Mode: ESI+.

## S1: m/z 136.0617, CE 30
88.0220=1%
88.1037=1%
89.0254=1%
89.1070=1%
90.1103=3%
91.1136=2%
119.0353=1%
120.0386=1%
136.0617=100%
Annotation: Losses from the precursor: NH3 to 119.0353. RT = 266 s

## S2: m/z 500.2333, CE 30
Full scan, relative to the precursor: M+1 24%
70.0658=13% C4H8N+
72.0815=100% C4H10N+
73.0848=4%
74.0607=9% C3H8NO+
86.0970=6% C5H12N+
116.0707=37% C5H10NO2+
209.1032=4%
213.1230=20% C10H17N2O3+
215.1386=5% C10H19N2O3+
240.0974=6% C10H14N3O4+
258.1080=11% C10H16N3O5+
268.0922=53% C11H14N3O5+
269.0959=6%
286.1028=24% C11H16N3O6+
339.1655=12%
367.1603=6% C16H23N4O6+
Annotation: Tentative composition C21H34N5O9+. (p = 0.69). RT = 262 s

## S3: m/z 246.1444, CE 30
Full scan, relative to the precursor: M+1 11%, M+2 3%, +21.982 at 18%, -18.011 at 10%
70.0658=84% C4H8N+
72.0815=20% C4H10N+
86.0969=41% C5H12N+
87.0558=18% C3H7N2O+
95.0495=10% C6H7O+
100.0954=10%
102.0553=11% C4H8NO2+
116.0708=11% C5H10NO2+
118.0864=9% C5H12NO2+
126.0372=17%
132.1018=10% C6H14NO2+
141.1021=11% C7H13N2O+
146.0268=12%
151.9833=9%
158.0599=16%
166.0861=42% C9H12NO2+ loss of CH8N2O2
171.1325=20%
187.1074=13% C8H15N2O3+ loss of C2H5NO
201.1020=100%
212.0914=44%
229.0637=15%
229.1180=9% C10H17N2O4+ loss of NH3
Annotation: Ion C10H20N3O4+, likely [M+H]+ of C10H19N3O4; structure open. Class: Carboxylic acids and derivatives. (p = 0.98). RT = 253 s

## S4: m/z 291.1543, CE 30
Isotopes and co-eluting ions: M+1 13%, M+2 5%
84.0813=12% C5H10N+
86.0969=10% C5H12N+
107.0494=15% C7H7O+
114.0374=15%
114.1189=5%
118.0863=8% C5H12NO2+
129.1022=25% C6H13N2O+
133.0147=5%
136.0756=22% C8H10NO+
153.0783=9%
159.1401=8%
160.0425=41%
160.1241=18%
161.1468=7%
207.1125=100% C11H15N2O2+ loss of CH8O4
208.1160=13%
237.1229=12% C12H17N2O3+ loss of 3 H2O
247.1073=22%
255.1334=86% C12H19N2O4+ loss of 2 H2O
256.1370=14%
273.1441=11% C12H21N2O5+ loss of H2O
275.1020=9%
Annotation: Ion C12H23N2O6+, likely [M+H]+ of C12H22N2O6; structure open. (p = 0.81). RT = 257 s

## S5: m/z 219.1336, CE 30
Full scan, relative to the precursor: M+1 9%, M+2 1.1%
60.0452=77% C2H6NO+
72.0451=9% C3H6NO+
72.0815=12% C4H10N+
74.0607=29% C3H8NO+
85.0654=6% C5H9O+
86.0969=55% C5H12N+
90.0554=100% C3H8NO2+
98.0239=6% C4H4NO2+
103.0757=8% C5H11O2+
116.0344=19% C4H6NO3+
118.0864=10% C5H12NO2+
124.0757=6% C7H10NO+ loss of C2H9NO3
132.1018=78% C6H14NO2+ loss of C3H5NO2
133.1052=6%
142.0863=5% C7H12NO2+ loss of C2H7NO2
148.0602=8% C5H10NO4+ loss of C4H9N
150.0671=5%
173.1283=54% C8H17N2O2+ loss of CH2O2
175.0864=13%
184.0966=23% C9H14NO3+ loss of H2O + NH3
202.1071=36% C9H16NO4+ loss of NH3
219.1336=12% C9H19N2O4+ (precursor)
Annotation: [M+H]+ of C9H18N2O4; a weak lead is Serylleucine, CC(C)CC(NC(=O)C(N)CO)C(=O)O or something close to it. Class: Carboxylic acids and derivatives. (p = 0.64). RT = 258 s.
Possible structures for C9H18N2O4 [M+H]+ (probability): 20% Serylleucine, CC(C)CC(NC(=O)C(N)CO)C(=O)O | 19% Ser-Ile, CCC(C)C(NC(=O)C(N)CO)C(=O)O | 61% none of these

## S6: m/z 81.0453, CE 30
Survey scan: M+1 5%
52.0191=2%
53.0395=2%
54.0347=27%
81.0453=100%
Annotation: Losses from the precursor: HCN to 54.0347. Fragments with one fitting formula: 54.0347 C3H4N+, 53.0395 C4H5+, 52.0191 C3H2N+. RT = 257 s

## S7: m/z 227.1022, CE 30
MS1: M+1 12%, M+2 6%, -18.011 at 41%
70.0658=83% C4H8N+
84.0449=16% C4H6NO+
92.0621=40% C7H8+•
93.0654=9%
110.0714=24%
116.0707=16% C5H10NO2+
118.0410=5%
120.0114=5%
122.0601=5% C7H8NO+
130.0862=6% C6H12NO2+ loss of C4H3NO2
136.9723=5%
156.0766=29%
180.1128=33%
181.0968=54% C9H13N2O2+ loss of CH2O2
182.1003=5%
182.1195=6%
191.1200=5%
199.0864=5%
209.0917=100% C10H13N2O3+ loss of H2O
209.1302=8%
210.0954=11%
227.1023=11% C10H15N2O4+ (precursor)
Annotation: [M+H]+ of C10H14N2O4; a weak lead is Cyclo(Pro-Glu), O=C(O)CCC1NC(=O)C2CCCN2C1=O or something close to it. Class: Carboxylic acids and derivatives. (p = 0.50). RT = 256 s.
Possible structures for C10H14N2O4 [M+H]+ (probability): 29% Cyclo(Pro-Glu), O=C(O)CCC1NC(=O)C2CCCN2C1=O | 71% none of these

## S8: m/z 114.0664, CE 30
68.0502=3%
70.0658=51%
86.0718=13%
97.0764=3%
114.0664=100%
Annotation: The ion is C4H8N3O+. RT = 270 s

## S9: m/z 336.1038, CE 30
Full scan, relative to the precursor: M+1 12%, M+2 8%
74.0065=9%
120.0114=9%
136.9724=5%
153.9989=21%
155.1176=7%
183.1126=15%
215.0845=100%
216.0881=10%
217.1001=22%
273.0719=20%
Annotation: Formula candidates: C12H22N3O4S2+ (score 0.79, explains 97%). If right, neutral C12H21N3O4S2, [M+H]+. If C12H22N3O4S2+: fragment formulas: 273.0719 C11H17N2O2S2+, 217.1001 C9H17N2O2S+, 215.0845 C9H15N2O2S+, 183.1126 C9H15N2O2+, 155.1176 C8H15N2O+, 153.9989 C3H8NO2S2+, 136.9724 C3H5O2S2+, 120.0114 C3H6NO2S+, 74.0065 C2H4NS+. RT = 256 s

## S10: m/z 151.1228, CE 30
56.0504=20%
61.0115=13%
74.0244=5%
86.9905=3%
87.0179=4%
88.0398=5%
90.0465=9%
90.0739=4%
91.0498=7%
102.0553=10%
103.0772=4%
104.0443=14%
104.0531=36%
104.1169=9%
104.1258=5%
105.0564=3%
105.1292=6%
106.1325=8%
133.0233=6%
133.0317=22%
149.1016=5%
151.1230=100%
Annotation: Tentative composition C9H15N2+. RT = 272 s

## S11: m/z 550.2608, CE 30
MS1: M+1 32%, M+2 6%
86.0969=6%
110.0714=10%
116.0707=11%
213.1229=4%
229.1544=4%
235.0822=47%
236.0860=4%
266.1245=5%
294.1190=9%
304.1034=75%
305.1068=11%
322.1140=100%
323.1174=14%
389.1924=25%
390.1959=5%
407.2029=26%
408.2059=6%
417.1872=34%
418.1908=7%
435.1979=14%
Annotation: Fragments with one fitting formula: 116.0707 C5H10NO2+, 110.0714 C5H8N3+, 86.0969 C5H12N+. RT = 256 s

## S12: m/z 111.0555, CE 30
55.0551=13% C4H7+ loss of CN2O
56.0504=9% C3H6N+ loss of C2HNO
67.0550=9%
68.0501=6% C4H6N+ loss of HNCO
69.0342=6% C4H5O+ loss of CH2N2
70.0659=40%
81.0453=4% C4H5N2+ loss of CH2O
81.0704=5%
82.0532=13%
82.0657=16%
83.0497=12%
83.0609=58% C4H7N2+ loss of CO
84.0449=4% C4H6NO+ loss of HCN
84.0814=16%
93.0452=28% C5H5N2+ loss of H2O
93.0702=4%
94.0655=4%
95.0244=27% C4H3N2O+ loss of CH4
95.0607=10%
109.0650=3%
109.0763=11%
111.0555=100% C5H7N2O+ (precursor)
Annotation: Ion C5H7N2O+, likely [M+H]+ of C5H6N2O; structure open. (p = 0.78). RT = 258 s

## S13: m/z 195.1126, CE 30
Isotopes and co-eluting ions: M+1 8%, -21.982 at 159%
70.0659=4% C4H8N+
72.0815=13% C4H10N+
74.0066=3%
78.9677=7%
106.9622=8%
110.0715=3%
118.0959=6%
119.0718=3%
120.0114=15%
122.0713=4%
123.0111=3%
125.0710=37% C6H9N2O+ loss of C4H6O
134.0963=7% C9H12N+ loss of CH3NO2
150.0549=6% C8H8NO2+ loss of C2H7N
150.0660=3%
151.9833=5%
153.0657=13% C7H9N2O2+ loss of C3H6
167.0925=8%
178.9831=3%
179.0813=8% C9H11N2O2+ loss of CH4
193.0973=4%
195.1126=100% C10H15N2O2+ (precursor)
Annotation: Ion C10H15N2O2+, likely [M+H]+ of C10H14N2O2; structure open. (p = 0.79). RT = 263 s

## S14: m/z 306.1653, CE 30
60.0452=5% C2H6NO+
70.0658=4% C4H8N+
86.0969=55% C5H12N+
87.0558=5% C3H7N2O+
116.0707=9% C5H10NO2+
132.1018=46% C6H14NO2+
152.0705=6% C8H10NO2+
173.1283=100% C8H17N2O2+
174.1316=10%
180.1016=15% C10H14NO2+
181.1050=4%
201.1230=10% C9H17N2O3+
Annotation: Ion C12H24N3O6+, likely [M+H]+ of C12H23N3O6; structure open. Class: Polypeptides. (p = 0.93) The spectrum may be mixed. RT = 255 s.
Possible structures for C12H23N3O6 [M+H]+ (probability): 16% Ser-Leu-Ser, CC(C)CC(NC(=O)C(N)CO)C(=O)NC(CO)C(=O)O | 4% Ser-Ile-Ser, CCC(C)C(NC(=O)C(N)CO)C(=O)NC(CO)C(=O)O | 80% none of these

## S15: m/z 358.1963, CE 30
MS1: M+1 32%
70.0658=36% C4H8N+
72.0815=27% C4H10N+
77.0707=6% C2H9N2O+
84.0448=9% C4H6NO+
84.0813=10% C5H10N+
86.0969=74% C5H12N+
116.0707=73% C5H10NO2+
118.0863=22% C5H12NO2+
129.1022=14% C6H13N2O+
132.1018=100% C6H14NO2+
133.1052=7%
147.0762=9% C5H11N2O3+
181.0969=11% C9H13N2O2+
183.1490=10% C10H19N2O+
209.0918=14% C10H13N2O3+
211.1073=18% C10H15N2O3+
217.1332=8% C13H17N2O+
226.1183=10% C10H16N3O3+
227.1022=89% C10H15N2O4+
228.1059=9%
228.1613=22% C15H20N2+•
241.1542=8% C12H21N2O3+
Annotation: Ion C16H28N3O6+, likely [M+H]+ of C16H27N3O6; structure open. (p = 0.81). RT = 260 s

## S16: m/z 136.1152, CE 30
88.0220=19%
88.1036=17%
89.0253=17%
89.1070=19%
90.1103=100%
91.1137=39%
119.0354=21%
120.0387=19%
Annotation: Losses from the precursor: CH2O2 to 90.1103. The spectrum may be mixed. RT = 267 s

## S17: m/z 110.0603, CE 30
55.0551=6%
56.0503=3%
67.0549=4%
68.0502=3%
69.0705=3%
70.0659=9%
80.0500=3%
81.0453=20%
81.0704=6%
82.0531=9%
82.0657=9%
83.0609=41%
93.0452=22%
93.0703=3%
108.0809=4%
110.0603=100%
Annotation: Tentative composition C6H8NO+. Another ion of the same compound would help confirm this. RT = 273 s

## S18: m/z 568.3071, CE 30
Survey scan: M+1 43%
70.0658=21% C4H8N+
86.0969=23% C5H12N+
88.0398=100% C3H6NO2+
89.0432=5%
116.0707=11% C5H10NO2+
120.0114=10%
198.0871=5% C8H12N3O3+
209.1030=7%
213.1230=90% C10H17N2O3+
214.1265=9%
225.0977=13%
226.0818=10% C9H12N3O4+
243.1083=38%
255.9760=5%
338.1816=7%
356.1921=10% C15H26N5O5+
446.1147=9%
Annotation: [M+H]+ of C25H41N7O8; a weak lead is CCC(C)C(NC(=O)C(CC(N)=O)NC(=O)C(N)CCC(N)=O)C(=O)N1CCCC1C(=O)N1CCCC1C(=O)O or something close to it. Class: Polypeptides. (p = 0.52). RT = 263 s.
Possible structures for C25H41N7O8 [M+H]+ (probability): 32% CCC(C)C(NC(=O)C(CC(N)=O)NC(=O)C(N)CCC(N)=O)C(=O)N1CCCC1C(=O)N1CCCC1C(=O)O | 4% CC(C)CC(NC(=O)C(CC(N)=O)NC(=O)C(N)CCC(N)=O)C(=O)N1CCCC1C(=O)N1CCCC1C(=O)O (in silico) | 64% none of these

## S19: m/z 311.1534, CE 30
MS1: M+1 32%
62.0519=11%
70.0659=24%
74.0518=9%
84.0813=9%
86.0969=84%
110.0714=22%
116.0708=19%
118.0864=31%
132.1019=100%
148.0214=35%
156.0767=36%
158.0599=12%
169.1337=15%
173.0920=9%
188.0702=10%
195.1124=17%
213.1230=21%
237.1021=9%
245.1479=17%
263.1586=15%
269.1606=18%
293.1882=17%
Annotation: Formula candidates: C14H23N4O2S+ (score 0.08, explains 71%). Fragments with one fitting formula: 156.0767 C6H10N3O2+, 118.0864 C5H12NO2+, 116.0708 C5H10NO2+, 110.0714 C5H8N3+, 86.0969 C5H12N+, 84.0813 C5H10N+, 70.0659 C4H8N+. RT = 263 s

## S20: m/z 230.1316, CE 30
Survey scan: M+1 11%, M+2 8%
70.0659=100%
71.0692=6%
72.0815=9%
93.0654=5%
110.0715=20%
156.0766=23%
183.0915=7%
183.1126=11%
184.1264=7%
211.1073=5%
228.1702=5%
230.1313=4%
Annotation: Formula candidates: C10H20N3OS+ (score 0.12, explains 44%). Fragments with one fitting formula: 110.0715 C5H8N3+, 72.0815 C4H10N+, 70.0659 C4H8N+. RT = 256 s

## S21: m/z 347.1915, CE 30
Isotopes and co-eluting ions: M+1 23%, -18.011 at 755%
60.0452=5% C2H6NO+
70.0659=6% C4H8N+
72.0815=12% C4H10N+
86.0970=100% C5H12N+
87.1004=5%
116.0708=11% C5H10NO2+
118.0864=22% C5H12NO2+
129.1023=5% C6H13N2O+
130.0500=14% C5H8NO3+
132.1019=11% C6H14NO2+
147.0763=29% C5H11N2O3+
173.1285=6% C8H17N2O2+
183.1126=7% C9H15N2O2+
187.1441=8% C9H19N2O2+
199.0708=7% C8H11N2O4+
201.1232=13% C9H17N2O3+
212.0949=66% C13H12N2O+•
216.0978=23% C8H14N3O4+
217.0817=25% C8H13N2O5+
228.1701=5% C11H22N3O2+
229.1544=6% C11H21N2O3+
234.1081=29% C8H16N3O5+
Annotation: [M+H]+ of C14H26N4O6; a weak lead is Ile-Ser-Gln, CCC(C)C(N)C(=O)NC(CO)C(=O)NC(CCC(N)=O)C(=O)O or something close to it. This scan alone may not settle the call. (p = 0.50). RT = 272 s.
Possible structures for C14H26N4O6 [M+H]+ (probability): 24% Ile-Ser-Gln, CCC(C)C(N)C(=O)NC(CO)C(=O)NC(CCC(N)=O)C(=O)O | 76% none of these

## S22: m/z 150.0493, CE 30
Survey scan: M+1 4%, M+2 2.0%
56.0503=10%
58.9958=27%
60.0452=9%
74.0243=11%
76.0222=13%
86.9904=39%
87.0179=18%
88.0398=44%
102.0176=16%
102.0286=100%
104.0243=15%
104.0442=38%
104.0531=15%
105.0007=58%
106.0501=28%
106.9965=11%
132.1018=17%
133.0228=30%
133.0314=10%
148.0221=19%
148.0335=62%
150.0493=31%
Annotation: Tentative composition C5H10NO2S+. The selected precursor is its M+2 isotope peak. RT = 254 s

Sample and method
Sample origin: Mus musculus gut microbiota
MS platform: Thermo Q Exactive Orbitrap
Material: culture medium of fecal microbiota
Treatment: 13C-inulin
Dose: 4 g/L
Method: HILIC positive mode
Time: 24 h
Sample metadata: matrix: Media
Project: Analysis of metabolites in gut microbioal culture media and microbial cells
